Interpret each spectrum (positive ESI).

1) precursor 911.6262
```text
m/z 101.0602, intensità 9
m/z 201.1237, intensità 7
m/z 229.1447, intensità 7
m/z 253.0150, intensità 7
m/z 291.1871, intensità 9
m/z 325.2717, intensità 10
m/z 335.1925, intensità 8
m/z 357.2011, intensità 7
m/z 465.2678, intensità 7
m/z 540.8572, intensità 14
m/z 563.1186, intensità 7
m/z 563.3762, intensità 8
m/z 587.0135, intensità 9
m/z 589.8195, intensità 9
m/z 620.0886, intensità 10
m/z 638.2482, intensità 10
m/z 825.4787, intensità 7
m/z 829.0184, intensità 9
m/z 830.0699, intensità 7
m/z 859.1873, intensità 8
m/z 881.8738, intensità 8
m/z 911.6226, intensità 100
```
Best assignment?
Best ion formula, uncertain: C45H92NaO16+. Another ion of the same compound would help confirm this. Retention 6.4 min.

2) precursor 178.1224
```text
m/z 91.0550, intensità 8 [C7H7+ loss of C4H9NO]
m/z 119.0486, intensità 15 [C8H7O+ loss of C3H9N]
m/z 178.1226, intensità 100 [precursor]
```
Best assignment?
Composition C11H16NO+; not identified further. Retention 5.1 min.
Candidates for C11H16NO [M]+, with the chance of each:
trimethyl(phenacyl)azanium, C[N+](C)(C)CC(=O)c1ccccc1: 0.28
(2-formylphenyl)methyl-trimethylazanium, C[N+](C)(C)Cc1ccccc1C=O: 0.18
[(E)-2-(4-hydroxyphenyl)ethenyl]-trimethylazanium, C[N+](C)(C)C=Cc1ccc(O)cc1: 0.13
trimethyl-(4-methylbenzoyl)azanium, Cc1ccc(C(=O)[N+](C)(C)C)cc1: 0.05
none of these: 0.36

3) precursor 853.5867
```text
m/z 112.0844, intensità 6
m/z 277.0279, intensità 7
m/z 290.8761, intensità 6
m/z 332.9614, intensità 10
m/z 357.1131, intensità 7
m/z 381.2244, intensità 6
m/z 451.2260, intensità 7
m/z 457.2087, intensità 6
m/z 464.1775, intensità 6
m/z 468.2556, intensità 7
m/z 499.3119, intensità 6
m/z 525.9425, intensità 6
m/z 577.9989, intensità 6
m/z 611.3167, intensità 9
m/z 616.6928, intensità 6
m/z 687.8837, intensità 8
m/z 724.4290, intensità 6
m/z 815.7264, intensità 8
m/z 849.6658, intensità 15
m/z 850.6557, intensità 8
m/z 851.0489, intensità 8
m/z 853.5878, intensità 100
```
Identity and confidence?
Best ion formula, uncertain: C42H86NaO15+. Another ion of the same compound would help confirm this. Retention 6.1 min.

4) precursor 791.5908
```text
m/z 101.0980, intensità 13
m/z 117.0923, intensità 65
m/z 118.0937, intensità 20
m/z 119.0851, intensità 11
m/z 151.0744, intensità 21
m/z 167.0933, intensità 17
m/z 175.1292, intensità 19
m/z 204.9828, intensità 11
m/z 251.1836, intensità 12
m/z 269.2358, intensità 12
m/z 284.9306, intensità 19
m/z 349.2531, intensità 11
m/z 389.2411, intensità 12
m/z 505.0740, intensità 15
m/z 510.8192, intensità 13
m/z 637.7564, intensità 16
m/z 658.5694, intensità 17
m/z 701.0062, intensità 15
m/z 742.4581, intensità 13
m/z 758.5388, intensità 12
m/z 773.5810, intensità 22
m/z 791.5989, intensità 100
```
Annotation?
Neutral losses: H2O to 773.5810. Small ions: 119.0851 C9H11+. No confident formula. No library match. Retention 5.8 min.

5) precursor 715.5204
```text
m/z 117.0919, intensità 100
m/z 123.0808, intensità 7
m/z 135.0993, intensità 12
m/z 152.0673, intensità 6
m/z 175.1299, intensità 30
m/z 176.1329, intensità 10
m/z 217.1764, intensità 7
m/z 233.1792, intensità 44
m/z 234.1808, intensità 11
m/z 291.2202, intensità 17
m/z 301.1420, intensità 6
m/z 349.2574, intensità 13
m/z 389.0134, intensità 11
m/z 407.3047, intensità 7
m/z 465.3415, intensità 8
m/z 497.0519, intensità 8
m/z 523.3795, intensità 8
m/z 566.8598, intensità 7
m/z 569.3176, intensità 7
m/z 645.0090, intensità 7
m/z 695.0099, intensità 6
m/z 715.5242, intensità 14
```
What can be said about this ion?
Composition C36H75O13+; not identified further. Retention 5.6 min.

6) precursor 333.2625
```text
m/z 81.0699, intensità 12 [C6H9+]
m/z 83.0888, intensità 7
m/z 85.0626, intensità 8
m/z 89.9522, intensità 9
m/z 93.0689, intensità 6 [C7H9+]
m/z 95.0823, intensità 12
m/z 103.0462, intensità 5
m/z 121.0992, intensità 5
m/z 123.1152, intensità 8
m/z 127.1091, intensità 7
m/z 146.1295, intensità 6
m/z 161.1307, intensità 5
m/z 169.1181, intensità 5
m/z 171.1330, intensità 6
m/z 173.1144, intensità 10
m/z 181.1197, intensità 10
m/z 199.1675, intensità 7
m/z 201.1486, intensità 9 [C11H21O3+ loss of C7H16O2]
m/z 261.1736, intensità 5
m/z 279.2323, intensità 100 [C18H31O2+ loss of 3 H2O]
m/z 297.2379, intensità 9
m/z 299.2499, intensità 5
```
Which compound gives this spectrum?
C18H37O5+; most likely C18H36O5 as [M+H]+. No structure assigned. Retention 4.8 min.

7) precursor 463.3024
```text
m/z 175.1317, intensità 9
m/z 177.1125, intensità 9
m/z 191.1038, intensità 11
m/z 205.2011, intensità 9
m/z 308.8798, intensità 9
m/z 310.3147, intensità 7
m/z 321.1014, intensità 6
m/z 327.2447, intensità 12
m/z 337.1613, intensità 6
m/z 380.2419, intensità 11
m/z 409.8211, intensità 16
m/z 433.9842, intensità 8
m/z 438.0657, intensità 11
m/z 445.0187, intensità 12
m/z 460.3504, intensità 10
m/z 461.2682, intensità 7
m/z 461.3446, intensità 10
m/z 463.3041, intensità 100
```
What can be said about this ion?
Composition C25H44NaO6+; not identified further. Another ion of the same compound would help confirm this. Retention 6.5 min.

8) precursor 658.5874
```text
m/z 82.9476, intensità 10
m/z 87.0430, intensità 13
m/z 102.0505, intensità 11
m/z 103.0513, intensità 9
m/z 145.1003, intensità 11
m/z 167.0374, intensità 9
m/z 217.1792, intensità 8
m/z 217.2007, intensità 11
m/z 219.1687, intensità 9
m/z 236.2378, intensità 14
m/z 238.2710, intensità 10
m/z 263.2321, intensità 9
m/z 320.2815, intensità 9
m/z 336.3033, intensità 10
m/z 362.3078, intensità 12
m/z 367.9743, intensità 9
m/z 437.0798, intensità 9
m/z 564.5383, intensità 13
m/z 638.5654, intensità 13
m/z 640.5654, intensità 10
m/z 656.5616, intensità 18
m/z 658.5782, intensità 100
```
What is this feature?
Small ions: 145.1003 C11H13+, 87.0430 C4H7O2+. No confident formula. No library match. Retention 7.0 min.

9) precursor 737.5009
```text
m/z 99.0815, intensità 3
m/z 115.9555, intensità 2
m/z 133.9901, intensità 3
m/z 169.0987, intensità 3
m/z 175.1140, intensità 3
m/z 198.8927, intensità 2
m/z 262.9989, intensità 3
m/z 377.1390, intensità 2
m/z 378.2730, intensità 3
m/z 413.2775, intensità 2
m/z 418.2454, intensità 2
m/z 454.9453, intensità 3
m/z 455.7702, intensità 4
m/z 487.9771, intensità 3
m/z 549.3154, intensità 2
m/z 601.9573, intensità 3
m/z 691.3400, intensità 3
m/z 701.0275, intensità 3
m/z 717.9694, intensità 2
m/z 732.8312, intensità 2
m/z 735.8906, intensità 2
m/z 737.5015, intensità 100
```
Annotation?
Composition C36H74NaO13+; not identified further. Another ion of the same compound would help confirm this. Retention 5.6 min.

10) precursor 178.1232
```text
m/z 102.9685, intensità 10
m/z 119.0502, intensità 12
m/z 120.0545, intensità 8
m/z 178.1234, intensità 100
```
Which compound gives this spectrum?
Composition C11H16NO+; not identified further. This scan alone may not settle the call. Retention 5.6 min.

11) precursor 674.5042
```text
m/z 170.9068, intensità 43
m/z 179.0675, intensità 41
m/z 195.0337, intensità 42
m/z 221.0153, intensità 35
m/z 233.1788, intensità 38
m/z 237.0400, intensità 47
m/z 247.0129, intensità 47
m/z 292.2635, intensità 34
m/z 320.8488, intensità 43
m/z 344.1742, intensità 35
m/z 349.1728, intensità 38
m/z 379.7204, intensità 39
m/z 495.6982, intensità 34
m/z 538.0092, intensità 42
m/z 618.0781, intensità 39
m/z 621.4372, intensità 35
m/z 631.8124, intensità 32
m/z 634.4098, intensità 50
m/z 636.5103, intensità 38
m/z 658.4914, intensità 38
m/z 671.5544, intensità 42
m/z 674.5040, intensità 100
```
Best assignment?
Composition C33H72NO12+; not identified further. This scan alone may not settle the call. Some main peaks are unassigned, so the spectrum may be mixed. Retention 5.3 min.

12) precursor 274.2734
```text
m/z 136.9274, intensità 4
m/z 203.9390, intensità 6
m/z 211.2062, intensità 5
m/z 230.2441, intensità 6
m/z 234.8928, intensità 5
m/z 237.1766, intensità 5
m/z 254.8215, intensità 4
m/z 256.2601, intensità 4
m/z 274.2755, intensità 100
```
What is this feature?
Best ion formula, uncertain: C16H36NO2+. Retention 5.1 min.

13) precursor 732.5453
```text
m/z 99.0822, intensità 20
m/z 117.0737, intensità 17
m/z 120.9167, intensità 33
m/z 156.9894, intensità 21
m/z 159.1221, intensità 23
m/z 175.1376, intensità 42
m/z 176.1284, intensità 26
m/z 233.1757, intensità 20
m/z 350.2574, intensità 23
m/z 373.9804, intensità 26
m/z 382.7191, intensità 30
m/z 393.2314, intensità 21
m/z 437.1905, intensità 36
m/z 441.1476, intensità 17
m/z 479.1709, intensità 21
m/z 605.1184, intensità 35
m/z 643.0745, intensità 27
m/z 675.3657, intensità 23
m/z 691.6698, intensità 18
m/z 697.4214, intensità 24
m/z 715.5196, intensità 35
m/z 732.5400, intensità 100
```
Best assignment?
Best ion formula, uncertain: C36H78NO13+. This scan alone may not settle the call. Some main peaks are unassigned, so the spectrum may be mixed. Retention 5.6 min.

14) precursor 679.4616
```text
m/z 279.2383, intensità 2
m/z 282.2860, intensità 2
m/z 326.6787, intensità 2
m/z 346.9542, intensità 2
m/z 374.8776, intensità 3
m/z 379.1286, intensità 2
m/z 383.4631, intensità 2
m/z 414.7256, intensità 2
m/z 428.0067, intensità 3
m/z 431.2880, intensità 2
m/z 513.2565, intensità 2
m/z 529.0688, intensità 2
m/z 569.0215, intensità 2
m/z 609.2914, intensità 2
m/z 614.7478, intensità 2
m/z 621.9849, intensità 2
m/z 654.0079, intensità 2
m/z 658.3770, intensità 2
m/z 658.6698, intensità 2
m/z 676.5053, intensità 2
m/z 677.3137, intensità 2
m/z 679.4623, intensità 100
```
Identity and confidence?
Best ion formula, uncertain: C33H68NaO12+. Another ion of the same compound would help confirm this. Retention 5.3 min.

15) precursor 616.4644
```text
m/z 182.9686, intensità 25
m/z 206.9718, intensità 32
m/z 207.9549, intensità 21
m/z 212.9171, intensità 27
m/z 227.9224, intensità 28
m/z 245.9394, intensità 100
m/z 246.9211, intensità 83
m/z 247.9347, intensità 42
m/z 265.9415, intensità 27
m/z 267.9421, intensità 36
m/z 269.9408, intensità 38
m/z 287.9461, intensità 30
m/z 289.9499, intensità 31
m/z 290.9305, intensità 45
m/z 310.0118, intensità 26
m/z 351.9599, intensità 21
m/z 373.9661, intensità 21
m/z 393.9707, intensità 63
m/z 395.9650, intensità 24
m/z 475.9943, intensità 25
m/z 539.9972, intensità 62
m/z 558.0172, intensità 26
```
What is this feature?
Best ion formula, uncertain: C30H66NO11+. This scan alone may not settle the call. Some main peaks are unassigned, so the spectrum may be mixed. Retention 5.0 min.

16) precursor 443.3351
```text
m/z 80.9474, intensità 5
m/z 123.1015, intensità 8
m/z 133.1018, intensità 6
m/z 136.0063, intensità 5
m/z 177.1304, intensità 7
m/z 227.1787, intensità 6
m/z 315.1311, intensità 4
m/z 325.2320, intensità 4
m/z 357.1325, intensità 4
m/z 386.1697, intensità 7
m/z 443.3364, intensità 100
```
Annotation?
Best ion formula, uncertain: C23H48NaO6+. Another ion of the same compound would help confirm this. Retention 6.7 min.

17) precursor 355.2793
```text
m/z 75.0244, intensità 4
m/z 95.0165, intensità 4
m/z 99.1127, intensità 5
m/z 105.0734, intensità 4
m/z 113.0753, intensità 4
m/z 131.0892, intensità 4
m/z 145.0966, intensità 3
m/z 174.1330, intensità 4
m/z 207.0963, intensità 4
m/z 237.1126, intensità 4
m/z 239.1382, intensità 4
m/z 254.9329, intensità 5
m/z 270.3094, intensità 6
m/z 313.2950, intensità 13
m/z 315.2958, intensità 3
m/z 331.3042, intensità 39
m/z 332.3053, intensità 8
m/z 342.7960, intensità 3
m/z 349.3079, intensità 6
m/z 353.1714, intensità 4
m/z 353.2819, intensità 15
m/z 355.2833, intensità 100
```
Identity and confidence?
Small ions: 145.0966 C6H13N2O2+. No confident formula. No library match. Retention 6.8 min.

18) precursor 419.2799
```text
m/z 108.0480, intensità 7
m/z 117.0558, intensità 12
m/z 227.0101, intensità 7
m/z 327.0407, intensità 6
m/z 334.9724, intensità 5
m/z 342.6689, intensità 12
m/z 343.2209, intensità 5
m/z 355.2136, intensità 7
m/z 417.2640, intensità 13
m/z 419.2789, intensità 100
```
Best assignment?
Best ion formula, uncertain: C25H39O5+. This scan alone may not settle the call. Retention 6.5 min.

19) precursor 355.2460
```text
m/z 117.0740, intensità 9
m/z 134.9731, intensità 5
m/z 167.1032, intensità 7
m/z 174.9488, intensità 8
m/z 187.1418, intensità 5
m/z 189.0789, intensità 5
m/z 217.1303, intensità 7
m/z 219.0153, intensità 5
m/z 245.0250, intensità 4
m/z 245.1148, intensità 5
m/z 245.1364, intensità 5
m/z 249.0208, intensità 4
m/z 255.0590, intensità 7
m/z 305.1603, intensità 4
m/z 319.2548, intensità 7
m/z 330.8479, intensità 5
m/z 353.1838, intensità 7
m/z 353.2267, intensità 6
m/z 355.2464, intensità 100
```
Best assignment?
Best ion formula, uncertain: C18H36NaO5+. Another ion of the same compound would help confirm this. Retention 4.8 min.

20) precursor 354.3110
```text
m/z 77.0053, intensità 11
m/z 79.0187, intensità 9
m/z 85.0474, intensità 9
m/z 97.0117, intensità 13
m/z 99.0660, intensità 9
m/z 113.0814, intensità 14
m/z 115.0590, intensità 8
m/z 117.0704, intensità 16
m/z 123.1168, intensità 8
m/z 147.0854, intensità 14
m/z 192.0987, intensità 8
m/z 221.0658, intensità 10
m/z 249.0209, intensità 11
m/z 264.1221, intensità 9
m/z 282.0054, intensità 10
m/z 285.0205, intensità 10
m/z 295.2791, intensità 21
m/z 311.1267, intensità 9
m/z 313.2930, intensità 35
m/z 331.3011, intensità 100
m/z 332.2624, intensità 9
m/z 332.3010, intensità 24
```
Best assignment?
Best ion formula, uncertain: C23H41NNa+. Another ion of the same compound would help confirm this. Some main peaks are unassigned, so the spectrum may be mixed. Retention 6.7 min.

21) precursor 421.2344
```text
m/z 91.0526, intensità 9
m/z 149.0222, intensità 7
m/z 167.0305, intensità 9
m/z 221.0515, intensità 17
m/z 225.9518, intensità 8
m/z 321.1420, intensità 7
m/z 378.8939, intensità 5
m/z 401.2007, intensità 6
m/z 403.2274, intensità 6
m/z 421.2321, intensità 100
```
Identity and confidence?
Best ion formula, uncertain: C18H39NaO7P+. This scan alone may not settle the call. Retention 6.1 min.

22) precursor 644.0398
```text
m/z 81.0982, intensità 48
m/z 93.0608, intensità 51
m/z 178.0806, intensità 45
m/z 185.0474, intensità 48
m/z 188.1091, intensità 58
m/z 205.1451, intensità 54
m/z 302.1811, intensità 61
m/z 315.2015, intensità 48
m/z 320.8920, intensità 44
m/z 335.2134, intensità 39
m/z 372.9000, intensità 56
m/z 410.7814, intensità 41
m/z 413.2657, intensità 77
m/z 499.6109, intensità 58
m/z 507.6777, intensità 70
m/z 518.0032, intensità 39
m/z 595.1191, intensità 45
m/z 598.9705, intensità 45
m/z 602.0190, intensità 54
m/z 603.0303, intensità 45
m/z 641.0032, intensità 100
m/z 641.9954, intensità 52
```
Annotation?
No confident formula. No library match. Retention 3.5 min.

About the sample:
Mass spectrometer: maXis
Study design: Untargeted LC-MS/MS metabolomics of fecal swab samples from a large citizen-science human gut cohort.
Run type: blank
Dataset: AmericanGut3K dataset
Keywords: Fecal
Accession: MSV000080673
